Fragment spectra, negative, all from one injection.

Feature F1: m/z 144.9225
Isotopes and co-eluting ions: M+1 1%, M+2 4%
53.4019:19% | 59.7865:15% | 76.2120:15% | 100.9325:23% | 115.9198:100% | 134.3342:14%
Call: Likely inorganic or metal-containing ion. Eluted at 14.7 min. Collision energy 30.

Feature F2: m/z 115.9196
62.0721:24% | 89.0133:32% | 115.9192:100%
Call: Likely inorganic or metal-containing ion. A better scan would help confirm this. Eluted at 14.8 min. Collision energy 30.

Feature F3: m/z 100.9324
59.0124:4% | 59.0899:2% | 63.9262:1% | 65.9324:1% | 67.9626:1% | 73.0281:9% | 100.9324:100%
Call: No confident formula. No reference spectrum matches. Eluted at 14.8 min. Collision energy 30.

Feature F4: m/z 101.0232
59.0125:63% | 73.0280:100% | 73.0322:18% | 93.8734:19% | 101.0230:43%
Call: Tentative composition C4H5O3-. The spectrum may be mixed. Eluted at 14.8 min. Collision energy 30.
Assigned peaks: m/z 101.0230 C4H5O3- (precursor) | m/z 73.0280 C3H5O2- (loss of CO) | m/z 59.0125 C2H3O2- (loss of C2H2O)

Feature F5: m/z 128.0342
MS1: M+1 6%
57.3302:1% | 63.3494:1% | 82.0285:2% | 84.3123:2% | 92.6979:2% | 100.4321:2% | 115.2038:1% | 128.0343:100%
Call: The ion is C5H6NO3-. A better scan would help confirm this. Eluted at 14.8 min. Collision energy 30.

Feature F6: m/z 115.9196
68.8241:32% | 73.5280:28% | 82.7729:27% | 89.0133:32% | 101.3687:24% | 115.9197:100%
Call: Likely inorganic or metal-containing ion. A better scan would help confirm this. Eluted at 14.8 min. Collision energy 30.

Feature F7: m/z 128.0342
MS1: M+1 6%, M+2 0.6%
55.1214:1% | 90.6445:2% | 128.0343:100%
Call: The ion is C5H6NO3-. A better scan would help confirm this. Eluted at 14.9 min. Collision energy 30.

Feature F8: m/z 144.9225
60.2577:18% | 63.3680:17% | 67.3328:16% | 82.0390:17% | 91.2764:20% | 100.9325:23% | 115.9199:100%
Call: Likely inorganic or metal-containing ion. A better scan would help confirm this. Eluted at 15.0 min. Collision energy 30.

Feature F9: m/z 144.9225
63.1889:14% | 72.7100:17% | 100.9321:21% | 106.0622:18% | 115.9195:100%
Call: Likely inorganic or metal-containing ion. A better scan would help confirm this. Eluted at 14.9 min. Collision energy 30.

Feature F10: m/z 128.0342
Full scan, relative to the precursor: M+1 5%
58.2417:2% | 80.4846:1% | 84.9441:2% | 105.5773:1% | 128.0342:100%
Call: Tentative composition C5H6NO3-. A better scan would help confirm this. Eluted at 15.0 min. Collision energy 30.

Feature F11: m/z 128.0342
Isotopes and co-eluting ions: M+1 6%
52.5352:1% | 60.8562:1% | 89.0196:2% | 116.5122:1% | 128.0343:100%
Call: The ion is C5H6NO3-. A better scan would help confirm this. Eluted at 14.8 min. Collision energy 30.

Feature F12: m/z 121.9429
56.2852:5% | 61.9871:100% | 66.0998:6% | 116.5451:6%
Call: Likely inorganic or metal-containing ion. A better scan would help confirm this. Eluted at 14.8 min. Collision energy 30.

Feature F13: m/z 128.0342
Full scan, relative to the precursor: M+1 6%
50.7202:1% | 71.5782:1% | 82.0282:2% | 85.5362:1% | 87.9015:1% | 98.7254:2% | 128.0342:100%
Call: The ion is C5H6NO3-. A better scan would help confirm this. Eluted at 14.9 min. Collision energy 30.

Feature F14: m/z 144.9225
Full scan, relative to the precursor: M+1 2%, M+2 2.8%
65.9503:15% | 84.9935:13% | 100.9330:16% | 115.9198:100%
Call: Likely inorganic or metal-containing ion. Eluted at 14.8 min. Collision energy 30.

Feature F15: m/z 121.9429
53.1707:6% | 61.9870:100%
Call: Likely inorganic or metal-containing ion. A better scan would help confirm this. Eluted at 14.8 min. Collision energy 30.

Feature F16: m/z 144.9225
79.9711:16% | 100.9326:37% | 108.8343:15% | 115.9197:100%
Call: Likely inorganic or metal-containing ion. A better scan would help confirm this. Eluted at 14.8 min. Collision energy 30.

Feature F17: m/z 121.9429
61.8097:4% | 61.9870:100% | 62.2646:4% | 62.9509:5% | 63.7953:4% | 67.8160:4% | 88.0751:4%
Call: Likely inorganic or metal-containing ion. A better scan would help confirm this. Eluted at 14.9 min. Collision energy 30.

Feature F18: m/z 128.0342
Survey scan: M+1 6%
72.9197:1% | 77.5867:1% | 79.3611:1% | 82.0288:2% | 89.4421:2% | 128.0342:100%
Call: The ion is C5H6NO3-. A better scan would help confirm this. Eluted at 14.7 min. Collision energy 30.

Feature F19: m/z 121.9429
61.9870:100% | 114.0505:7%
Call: Likely inorganic or metal-containing ion. A better scan would help confirm this. Eluted at 15.0 min. Collision energy 30.

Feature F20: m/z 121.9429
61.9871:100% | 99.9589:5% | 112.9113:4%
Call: Likely inorganic or metal-containing ion. A better scan would help confirm this. Eluted at 14.9 min. Collision energy 30.

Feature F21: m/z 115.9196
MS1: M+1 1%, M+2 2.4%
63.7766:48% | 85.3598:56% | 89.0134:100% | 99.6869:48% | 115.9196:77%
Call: Likely inorganic or metal-containing ion. A better scan would help confirm this. Eluted at 14.7 min. Collision energy 30.

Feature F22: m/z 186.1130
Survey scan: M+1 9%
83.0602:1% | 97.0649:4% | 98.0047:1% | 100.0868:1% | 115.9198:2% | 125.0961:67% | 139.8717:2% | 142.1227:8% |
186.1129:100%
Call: [M-H]- of C9H17NO3; best candidate, uncertain: 9-amino-9-oxononanoic acid, NC(=O)CCCCCCCC(=O)O. Eluted at 14.9 min. Collision energy 30.
Possible structures for C9H17NO3 [M-H]- (probability): 9-amino-9-oxononanoic acid, NC(=O)CCCCCCCC(=O)O: 0.50 | 8-amino-2-methyl-8-oxooctanoic acid, CC(CCCCCC(N)=O)C(=O)O: 0.04 | none of these: 0.46
Assigned peaks: m/z 186.1129 C9H16NO3- (precursor) | m/z 142.1227 C8H16NO- (loss of CO2) | m/z 125.0961 C8H13O- (loss of CH3NO2) | m/z 97.0649 C6H9O- (loss of C3H7NO2)

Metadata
Sample origin: Arabidopsis thaliana
Instrument: Thermo Q Exactive HF hybrid Orbitrap
Preparation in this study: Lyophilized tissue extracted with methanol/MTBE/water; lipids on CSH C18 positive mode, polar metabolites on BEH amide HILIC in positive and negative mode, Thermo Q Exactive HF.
Method: HILIC amide, negative mode
Material: plant tissue
Dataset: Arabidopsis Nit1 knockout metabolomics
Repository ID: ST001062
